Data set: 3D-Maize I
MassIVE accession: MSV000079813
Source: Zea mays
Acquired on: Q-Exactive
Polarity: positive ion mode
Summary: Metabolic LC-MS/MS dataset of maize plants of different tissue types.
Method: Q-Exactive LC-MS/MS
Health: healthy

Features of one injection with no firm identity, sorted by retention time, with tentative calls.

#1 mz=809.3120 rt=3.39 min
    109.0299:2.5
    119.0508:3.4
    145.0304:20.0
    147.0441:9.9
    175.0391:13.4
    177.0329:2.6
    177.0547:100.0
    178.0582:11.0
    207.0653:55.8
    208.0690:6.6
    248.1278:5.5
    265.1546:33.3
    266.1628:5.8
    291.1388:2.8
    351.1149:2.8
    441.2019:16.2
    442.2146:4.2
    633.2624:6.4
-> Best ion formula, uncertain: C41H49N2O15+.
Peak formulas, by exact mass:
147.0441: C9H7O2+
175.0391: C10H7O3+
177.0547: C10H9O3+
207.0653: C11H11O4+
248.1278: C14H18NO3+
265.1546: C14H21N2O3+
441.2019: C24H29N2O6+
633.2624: C38H37N2O7+ (C3H12O8 lost)

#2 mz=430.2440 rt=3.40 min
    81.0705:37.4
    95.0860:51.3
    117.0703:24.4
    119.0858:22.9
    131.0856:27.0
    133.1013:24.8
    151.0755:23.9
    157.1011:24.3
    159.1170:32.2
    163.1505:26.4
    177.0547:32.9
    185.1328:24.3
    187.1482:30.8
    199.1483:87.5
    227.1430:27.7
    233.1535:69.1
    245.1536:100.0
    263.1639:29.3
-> Best ion formula, uncertain: C21H36NO8+.
Peak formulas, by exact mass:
81.0705: C6H9+
95.0860: C7H11+
117.0703: C9H9+
119.0858: C9H11+
131.0856: C10H11+
133.1013: C10H13+
151.0755: C9H11O2+
157.1011: C12H13+
159.1170: C12H15+
177.0547: C10H9O3+
185.1328: C14H17+
187.1482: C14H19+
199.1483: C15H19+
227.1430: C16H19O+
233.1535: C15H21O2+ (C6H15NO6 lost)
263.1639: C16H23O3+ (C5H13NO5 lost)

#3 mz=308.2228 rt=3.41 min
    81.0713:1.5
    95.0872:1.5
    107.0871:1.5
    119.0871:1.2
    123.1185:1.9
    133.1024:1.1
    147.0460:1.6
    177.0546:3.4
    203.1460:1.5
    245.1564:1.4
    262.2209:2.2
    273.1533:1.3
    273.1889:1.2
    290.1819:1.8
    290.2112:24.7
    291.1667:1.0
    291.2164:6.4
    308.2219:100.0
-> Likely formula C18H29NO3 ([M+H]+, ion C18H30NO3+). A better scan would help confirm this.
Possible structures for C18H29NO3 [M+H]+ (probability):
1-hydroxy-12-(5-hydroxy-6-methylpyridin-2-yl)dodecan-6-one, Cc1nc(CCCCCCC(=O)CCCCCO)ccc1O (5%)
12-(4-hydroxyanilino)dodecanoic acid, O=C(O)CCCCCCCCCCCNc1ccc(O)cc1 (3%)
O=C(O)CC1(CN2CC3(CCCCC3)CC2=O)CCCCC1 (3%)
other (89%)
Peak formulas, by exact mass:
133.1024: C10H13+ (C8H17NO3 lost)
290.2112: C18H28NO2+ (H2O lost)
308.2219: C18H30NO3+ precursor

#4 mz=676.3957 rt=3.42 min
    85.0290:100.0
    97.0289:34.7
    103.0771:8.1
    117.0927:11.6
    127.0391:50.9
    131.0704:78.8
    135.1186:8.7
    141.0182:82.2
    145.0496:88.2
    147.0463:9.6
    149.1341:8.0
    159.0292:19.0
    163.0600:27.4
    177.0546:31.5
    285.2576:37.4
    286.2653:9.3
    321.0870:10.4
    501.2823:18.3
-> Low-mass fragments fit 97.0289 C5H5O2+, 85.0290 C4H5O2+.

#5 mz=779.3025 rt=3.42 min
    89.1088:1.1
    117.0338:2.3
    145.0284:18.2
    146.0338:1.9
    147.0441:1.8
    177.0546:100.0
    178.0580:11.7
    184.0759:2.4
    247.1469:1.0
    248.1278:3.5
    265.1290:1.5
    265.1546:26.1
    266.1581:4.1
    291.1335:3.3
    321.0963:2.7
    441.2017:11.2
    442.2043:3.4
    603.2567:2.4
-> Likely formula C40H46N2O14 ([M+H]+, ion C40H47N2O14+). Likely class: Cinnamic acids and derivatives.
Peak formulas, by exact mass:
145.0284: C9H5O2+
177.0546: C10H9O3+
265.1546: C14H21N2O3+
441.2017: C24H29N2O6+

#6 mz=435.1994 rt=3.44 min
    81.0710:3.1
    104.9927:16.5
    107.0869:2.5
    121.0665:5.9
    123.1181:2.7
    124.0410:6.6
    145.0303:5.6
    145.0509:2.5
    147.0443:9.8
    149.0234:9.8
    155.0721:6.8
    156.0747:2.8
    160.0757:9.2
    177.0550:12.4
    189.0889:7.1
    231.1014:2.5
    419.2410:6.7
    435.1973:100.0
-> Best ion formula, uncertain: C21H32NaO8+. This ion alone may not settle the call.

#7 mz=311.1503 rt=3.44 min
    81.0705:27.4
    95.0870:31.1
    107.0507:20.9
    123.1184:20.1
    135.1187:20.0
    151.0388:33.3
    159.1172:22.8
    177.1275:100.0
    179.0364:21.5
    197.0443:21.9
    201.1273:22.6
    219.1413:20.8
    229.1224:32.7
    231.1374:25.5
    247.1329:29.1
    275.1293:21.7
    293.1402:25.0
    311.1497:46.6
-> Precursor loses H2O to 293.1402, 2 H2O to 275.1293, C6H8O6 to 135.1187. Tentative formulas, best first: C16H23O6+ 0.61. Top candidate: [M+H]+ of C16H22O6. If C16H23O6+: fragments: 293.1402 C16H21O5+, 275.1293 C16H19O4+, 247.1329 C15H19O3+, 231.1374 C15H19O2+, 229.1224 C15H17O2+, 201.1273 C14H17O+, 197.0443 C9H9O5+, 177.1275 C12H17O+, 159.1172 C12H15+, 151.0388 C8H7O3+, 81.0705 C6H9+.

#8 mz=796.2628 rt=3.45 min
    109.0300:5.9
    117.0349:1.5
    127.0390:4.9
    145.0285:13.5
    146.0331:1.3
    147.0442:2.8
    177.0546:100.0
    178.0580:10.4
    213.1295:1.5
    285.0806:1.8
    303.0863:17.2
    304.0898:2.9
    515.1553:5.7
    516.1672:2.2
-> Likely formula C36H42O19 ([M+NH4]+, ion C36H46NO19+). Likely class: Carboxylic acids and derivatives.
Possible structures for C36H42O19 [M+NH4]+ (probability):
Smilaside a, COc1cc(C=CC(=O)OCC2OC(CO)(OC3OC(COC(C)=O)C(OC(C)=O)C(O)C3O)C(OC(=O)C=Cc3ccc(O)c(OC)c3)C2O)ccc1O (13%)
COc1cc(C=CC(=O)OCC2OC(CO)(OC3OC(COC(C)=O)C(O)C(O)C3OC(C)=O)C(OC(=O)C=Cc3ccc(O)c(OC)c3)C2O)ccc1O (8%)
COc1cc(C=CC(=O)OCC2OC(CO)(OC3OC(COC(C)=O)C(O)C(OC(C)=O)C3O)C(OC(=O)C=Cc3ccc(O)c(OC)c3)C2O)ccc1O (3%)
other (76%)
Peak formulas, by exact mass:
127.0390: C6H7O3+
145.0285: C9H5O2+
177.0546: C10H9O3+
303.0863: C16H15O6+
515.1553: C26H27O11+

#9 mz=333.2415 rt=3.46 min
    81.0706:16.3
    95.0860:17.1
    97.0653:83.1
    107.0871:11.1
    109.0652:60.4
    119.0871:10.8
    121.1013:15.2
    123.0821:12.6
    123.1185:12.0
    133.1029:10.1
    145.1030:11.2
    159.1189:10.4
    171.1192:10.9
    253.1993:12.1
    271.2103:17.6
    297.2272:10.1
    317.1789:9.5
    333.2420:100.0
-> Low-mass fragments fit 121.1013 C9H13+, 109.0652 C7H9O+, 97.0653 C6H9O+, 95.0860 C7H11+, 81.0706 C6H9+. Tentative formulas, best first: C21H33O3+ 0.34.

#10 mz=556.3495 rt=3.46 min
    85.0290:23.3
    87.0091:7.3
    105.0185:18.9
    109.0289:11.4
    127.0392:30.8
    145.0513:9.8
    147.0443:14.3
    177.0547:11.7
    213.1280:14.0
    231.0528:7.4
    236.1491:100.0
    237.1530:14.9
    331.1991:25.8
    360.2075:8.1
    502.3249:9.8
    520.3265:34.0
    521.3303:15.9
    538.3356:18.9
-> Low-mass fragments fit 109.0289 C6H5O2+, 105.0185 C3H5O4+, 85.0290 C4H5O2+.

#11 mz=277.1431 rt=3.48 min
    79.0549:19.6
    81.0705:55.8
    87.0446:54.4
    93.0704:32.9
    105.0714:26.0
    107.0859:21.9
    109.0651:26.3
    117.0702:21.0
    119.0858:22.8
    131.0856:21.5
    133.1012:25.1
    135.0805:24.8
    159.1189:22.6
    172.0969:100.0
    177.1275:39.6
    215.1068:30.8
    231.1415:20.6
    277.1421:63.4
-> Precursor loses C6H10O4 to 131.0856. Low-mass fragments fit 133.1012 C10H13+, 131.0856 C10H11+, 119.0858 C9H11+, 117.0702 C9H9+, 109.0651 C7H9O+, 107.0859 C8H11+, 93.0704 C7H9+, 87.0446 C4H7O2+, 81.0705 C6H9+, 79.0549 C6H7+.

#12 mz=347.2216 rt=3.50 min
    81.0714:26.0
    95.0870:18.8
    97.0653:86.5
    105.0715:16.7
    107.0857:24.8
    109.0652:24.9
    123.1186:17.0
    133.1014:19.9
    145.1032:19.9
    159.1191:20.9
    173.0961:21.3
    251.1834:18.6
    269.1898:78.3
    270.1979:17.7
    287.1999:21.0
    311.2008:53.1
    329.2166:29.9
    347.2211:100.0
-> Composition C21H31O4+; not identified further.

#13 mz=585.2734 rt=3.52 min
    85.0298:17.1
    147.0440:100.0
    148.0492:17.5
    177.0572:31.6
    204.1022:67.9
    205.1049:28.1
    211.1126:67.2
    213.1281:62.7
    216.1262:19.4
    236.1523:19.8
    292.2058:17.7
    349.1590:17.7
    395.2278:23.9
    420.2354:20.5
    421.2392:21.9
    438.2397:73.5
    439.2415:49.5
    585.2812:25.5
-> Unassigned.

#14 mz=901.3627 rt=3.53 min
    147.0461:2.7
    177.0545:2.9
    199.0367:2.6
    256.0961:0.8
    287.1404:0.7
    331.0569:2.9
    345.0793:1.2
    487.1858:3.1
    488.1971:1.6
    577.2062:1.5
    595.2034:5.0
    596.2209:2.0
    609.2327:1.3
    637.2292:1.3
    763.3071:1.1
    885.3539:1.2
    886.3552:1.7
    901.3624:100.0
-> Best ion formula, uncertain: C48H54N4NaO12+. This ion alone may not settle the call.
Peak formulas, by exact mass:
177.0545: C10H9O3+
199.0367: C10H8NaO3+
901.3624: C48H54N4NaO12+ precursor

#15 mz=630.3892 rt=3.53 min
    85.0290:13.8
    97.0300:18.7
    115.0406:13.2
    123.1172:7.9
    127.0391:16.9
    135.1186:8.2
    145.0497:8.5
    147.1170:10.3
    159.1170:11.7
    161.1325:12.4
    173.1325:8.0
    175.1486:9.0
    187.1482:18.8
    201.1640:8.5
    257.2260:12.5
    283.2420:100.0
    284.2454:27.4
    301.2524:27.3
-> Low-mass fragments fit 173.1325 C13H17+, 161.1325 C12H17+, 159.1170 C12H15+, 147.1170 C11H15+, 123.1172 C9H15+, 85.0290 C4H5O2+.
